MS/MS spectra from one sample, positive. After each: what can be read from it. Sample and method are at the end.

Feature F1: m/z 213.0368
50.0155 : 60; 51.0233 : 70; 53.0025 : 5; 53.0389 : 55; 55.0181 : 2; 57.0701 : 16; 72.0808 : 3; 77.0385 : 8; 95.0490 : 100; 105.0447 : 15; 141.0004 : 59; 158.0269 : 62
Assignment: By mass alone: 105.0447 C6H5N2+, 57.0701 C4H9+, 53.0389 C4H5+, 51.0233 C4H3+. RT 1.8 min.

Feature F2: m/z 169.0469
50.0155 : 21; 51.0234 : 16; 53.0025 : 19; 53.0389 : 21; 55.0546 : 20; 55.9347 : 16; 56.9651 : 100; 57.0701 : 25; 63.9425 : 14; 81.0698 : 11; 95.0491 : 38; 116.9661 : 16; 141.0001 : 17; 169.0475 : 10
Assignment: Tentative composition C6H10NaO4+. Another ion of the same compound would help confirm this. Confidence 0.84. RT 2.2 min.

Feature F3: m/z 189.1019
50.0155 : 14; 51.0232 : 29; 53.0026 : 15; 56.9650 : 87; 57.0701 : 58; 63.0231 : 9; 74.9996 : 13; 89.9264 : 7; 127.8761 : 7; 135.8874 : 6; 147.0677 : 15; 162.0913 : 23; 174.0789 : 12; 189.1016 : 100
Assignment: The ion is C11H13N2O+. Confidence 0.91. RT 3.0 min.

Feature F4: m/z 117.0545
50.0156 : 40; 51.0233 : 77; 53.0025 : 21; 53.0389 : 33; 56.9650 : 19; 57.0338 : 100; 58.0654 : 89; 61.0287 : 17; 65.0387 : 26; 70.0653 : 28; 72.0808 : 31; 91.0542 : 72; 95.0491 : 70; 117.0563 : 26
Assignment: Losses from the precursor: C2H4O2 to 57.0338, CH2O2 + H2O to 53.0389. By mass alone: 65.0387 C5H5+, 61.0287 C2H5O2+, 57.0338 C3H5O+, 53.0389 C4H5+, 51.0233 C4H3+. RT 4.5 min.

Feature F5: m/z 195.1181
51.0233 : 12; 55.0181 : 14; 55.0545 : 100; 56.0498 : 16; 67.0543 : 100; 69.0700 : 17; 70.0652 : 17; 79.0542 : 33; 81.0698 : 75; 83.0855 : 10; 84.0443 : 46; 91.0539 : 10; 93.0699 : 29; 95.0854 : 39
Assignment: By mass alone: 95.0854 C7H11+, 91.0539 C7H7+, 83.0855 C6H11+, 81.0698 C6H9+, 51.0233 C4H3+. RT 6.1 min.

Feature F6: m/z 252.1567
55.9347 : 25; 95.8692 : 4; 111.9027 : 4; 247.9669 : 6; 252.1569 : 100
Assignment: Tentative composition C12H23NNaO3+. Another ion of the same compound would help confirm this. RT 6.1 min.

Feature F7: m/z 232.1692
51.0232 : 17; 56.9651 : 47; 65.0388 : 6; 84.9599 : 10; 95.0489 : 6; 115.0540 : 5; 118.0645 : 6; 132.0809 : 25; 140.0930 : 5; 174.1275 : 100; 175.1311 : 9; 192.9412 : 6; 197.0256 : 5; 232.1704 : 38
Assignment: Likely formula C15H21NO ([M+H]+, ion C15H22NO+). Confidence 0.79. RT 6.7 min.

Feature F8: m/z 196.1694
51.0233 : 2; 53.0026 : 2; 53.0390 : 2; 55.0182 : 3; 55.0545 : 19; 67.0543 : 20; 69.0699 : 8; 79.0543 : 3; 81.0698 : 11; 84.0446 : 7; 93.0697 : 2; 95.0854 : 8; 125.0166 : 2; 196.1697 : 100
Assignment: Likely formula C12H21NO ([M+H]+, ion C12H22NO+). Confidence 0.72. RT 7.0 min.
Structure candidates for C12H21NO [M+H]+, most likely first: 0.16 5-[(E)-oct-1-enyl]pyrrolidin-2-one, CCCCCCC=CC1CCC(=O)N1; 0.84 other

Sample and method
Organism or sample type: Homo sapiens
Acquired on: Q Exactive
Clinical group: first episode psychosis
Material: plasma
Dataset: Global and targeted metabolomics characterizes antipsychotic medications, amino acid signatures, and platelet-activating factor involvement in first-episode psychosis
